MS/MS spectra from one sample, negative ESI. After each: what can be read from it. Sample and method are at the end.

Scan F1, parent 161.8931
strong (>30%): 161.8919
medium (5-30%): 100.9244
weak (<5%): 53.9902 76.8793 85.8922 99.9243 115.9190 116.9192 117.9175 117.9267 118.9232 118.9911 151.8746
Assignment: Likely inorganic or metal-containing ion. (p = 0.80) The spectrum may be mixed. Elutes at 26.0 min. CE 21.5.

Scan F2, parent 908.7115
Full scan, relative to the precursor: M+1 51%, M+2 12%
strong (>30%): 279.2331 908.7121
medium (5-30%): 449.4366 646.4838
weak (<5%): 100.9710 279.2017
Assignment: Tentative composition C53H99NO8P-. (p = 0.68). Elutes at 26.0 min. CE 21.5.
Peaks: 908.7121 = precursor; 449.4366 = C30H57O2-; 279.2331 = C18H31O2-

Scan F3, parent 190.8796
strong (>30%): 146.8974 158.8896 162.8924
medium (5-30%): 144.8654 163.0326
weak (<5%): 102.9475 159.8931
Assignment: Likely inorganic or metal-containing ion. (p = 0.80) The spectrum may be mixed. Elutes at 26.1 min. CE 21.5.

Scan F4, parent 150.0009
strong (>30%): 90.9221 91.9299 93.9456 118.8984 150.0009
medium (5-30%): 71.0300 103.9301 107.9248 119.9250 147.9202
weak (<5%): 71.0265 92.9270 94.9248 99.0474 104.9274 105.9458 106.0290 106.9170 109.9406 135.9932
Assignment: Likely inorganic or metal-containing ion. (p = 0.80) The spectrum may be mixed. Elutes at 26.1 min. CE 21.5.

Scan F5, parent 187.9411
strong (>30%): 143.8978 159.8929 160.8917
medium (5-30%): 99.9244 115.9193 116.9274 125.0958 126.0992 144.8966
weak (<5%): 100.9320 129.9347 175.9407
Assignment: Likely inorganic or metal-containing ion. (p = 0.80) The spectrum may be mixed. Elutes at 26.2 min. CE 21.5.

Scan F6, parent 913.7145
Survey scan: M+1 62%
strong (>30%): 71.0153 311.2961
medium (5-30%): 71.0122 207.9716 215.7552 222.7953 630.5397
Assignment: Tentative composition C56H97O9-. This scan alone may not settle the call. Elutes at 26.2 min. CE 21.5.

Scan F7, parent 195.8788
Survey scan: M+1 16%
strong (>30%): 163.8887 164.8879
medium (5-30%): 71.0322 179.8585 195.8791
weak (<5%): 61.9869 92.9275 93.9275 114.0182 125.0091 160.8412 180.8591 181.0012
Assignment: Likely inorganic or metal-containing ion. (p = 0.80). Elutes at 26.3 min. CE 21.5.

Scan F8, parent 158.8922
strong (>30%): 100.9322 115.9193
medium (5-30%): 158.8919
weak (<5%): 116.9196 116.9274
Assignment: Likely inorganic or metal-containing ion. (p = 0.80) The spectrum may be mixed. Elutes at 26.3 min. CE 21.5.

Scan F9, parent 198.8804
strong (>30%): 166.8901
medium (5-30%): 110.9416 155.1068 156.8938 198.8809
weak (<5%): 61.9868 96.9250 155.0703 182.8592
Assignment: Likely inorganic or metal-containing ion. (p = 0.80) The spectrum may be mixed. Elutes at 26.3 min. CE 21.5.

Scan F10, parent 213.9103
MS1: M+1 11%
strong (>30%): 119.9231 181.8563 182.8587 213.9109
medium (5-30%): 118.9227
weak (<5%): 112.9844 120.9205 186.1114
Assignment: Likely inorganic or metal-containing ion. (p = 0.80). Elutes at 26.4 min. CE 21.5.

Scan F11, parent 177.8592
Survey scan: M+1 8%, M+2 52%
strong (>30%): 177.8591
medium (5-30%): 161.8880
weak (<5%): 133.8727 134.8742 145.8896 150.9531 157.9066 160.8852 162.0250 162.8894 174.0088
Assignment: Likely inorganic or metal-containing ion. (p = 0.80). Elutes at 26.4 min. CE 21.5.

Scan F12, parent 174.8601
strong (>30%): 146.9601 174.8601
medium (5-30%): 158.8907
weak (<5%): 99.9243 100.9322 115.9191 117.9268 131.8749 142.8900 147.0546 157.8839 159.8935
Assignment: Likely inorganic or metal-containing ion. (p = 0.80) The spectrum may be mixed. Elutes at 26.4 min. CE 21.5.

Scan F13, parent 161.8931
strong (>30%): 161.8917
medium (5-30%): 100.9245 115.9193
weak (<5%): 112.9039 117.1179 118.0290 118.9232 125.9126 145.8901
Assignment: Likely inorganic or metal-containing ion. (p = 0.80) The spectrum may be mixed. Elutes at 26.7 min. CE 21.5.

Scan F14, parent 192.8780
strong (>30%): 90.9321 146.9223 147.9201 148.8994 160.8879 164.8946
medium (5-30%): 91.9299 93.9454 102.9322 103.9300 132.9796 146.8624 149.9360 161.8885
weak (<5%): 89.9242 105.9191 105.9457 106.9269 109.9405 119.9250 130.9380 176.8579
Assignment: Likely inorganic or metal-containing ion. (p = 0.80) The spectrum may be mixed. Elutes at 26.7 min. CE 21.5.

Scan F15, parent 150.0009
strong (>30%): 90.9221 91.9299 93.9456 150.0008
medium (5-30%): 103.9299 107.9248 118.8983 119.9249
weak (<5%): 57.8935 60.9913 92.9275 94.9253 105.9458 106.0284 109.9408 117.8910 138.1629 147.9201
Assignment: Likely inorganic or metal-containing ion. (p = 0.80) The spectrum may be mixed. Elutes at 26.8 min. CE 21.5.

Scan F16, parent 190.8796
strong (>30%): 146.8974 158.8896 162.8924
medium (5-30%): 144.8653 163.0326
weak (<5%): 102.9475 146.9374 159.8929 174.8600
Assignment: Likely inorganic or metal-containing ion. (p = 0.80) The spectrum may be mixed. Elutes at 26.9 min. CE 21.5.

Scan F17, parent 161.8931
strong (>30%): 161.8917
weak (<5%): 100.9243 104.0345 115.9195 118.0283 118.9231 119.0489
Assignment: Likely inorganic or metal-containing ion. (p = 0.80) The spectrum may be mixed. Elutes at 27.3 min. CE 21.5.

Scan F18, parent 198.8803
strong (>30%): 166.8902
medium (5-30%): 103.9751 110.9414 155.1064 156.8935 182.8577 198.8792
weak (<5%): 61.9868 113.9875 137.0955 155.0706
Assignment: Likely inorganic or metal-containing ion. (p = 0.80) The spectrum may be mixed. Elutes at 27.3 min. CE 21.5.

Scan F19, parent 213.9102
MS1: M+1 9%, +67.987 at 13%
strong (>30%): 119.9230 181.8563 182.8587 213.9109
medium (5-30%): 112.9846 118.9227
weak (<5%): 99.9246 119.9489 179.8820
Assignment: Likely inorganic or metal-containing ion. (p = 0.80). Elutes at 27.3 min. CE 21.5.

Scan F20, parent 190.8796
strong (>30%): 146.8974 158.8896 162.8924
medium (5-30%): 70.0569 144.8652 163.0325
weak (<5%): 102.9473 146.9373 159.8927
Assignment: Likely inorganic or metal-containing ion. (p = 0.80) The spectrum may be mixed. Elutes at 27.3 min. CE 21.5.

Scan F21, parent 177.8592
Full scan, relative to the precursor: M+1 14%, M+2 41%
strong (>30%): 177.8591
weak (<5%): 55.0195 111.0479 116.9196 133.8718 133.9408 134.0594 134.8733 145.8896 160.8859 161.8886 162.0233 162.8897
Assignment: Likely inorganic or metal-containing ion. (p = 0.80). Elutes at 27.3 min. CE 21.5.

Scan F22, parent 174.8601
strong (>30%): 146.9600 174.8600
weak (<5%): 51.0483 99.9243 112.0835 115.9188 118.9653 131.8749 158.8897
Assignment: Likely inorganic or metal-containing ion. (p = 0.80) The spectrum may be mixed. Elutes at 27.4 min. CE 21.5.

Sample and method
Species: Solanum lycopersicum
Mass spectrometer: Thermo Q Exactive Plus Orbitrap
Treatment: control (no waterlogging)
Method: C30 reversed phase, negative mode
Material: roots
Strain: Moneymaker
Extract: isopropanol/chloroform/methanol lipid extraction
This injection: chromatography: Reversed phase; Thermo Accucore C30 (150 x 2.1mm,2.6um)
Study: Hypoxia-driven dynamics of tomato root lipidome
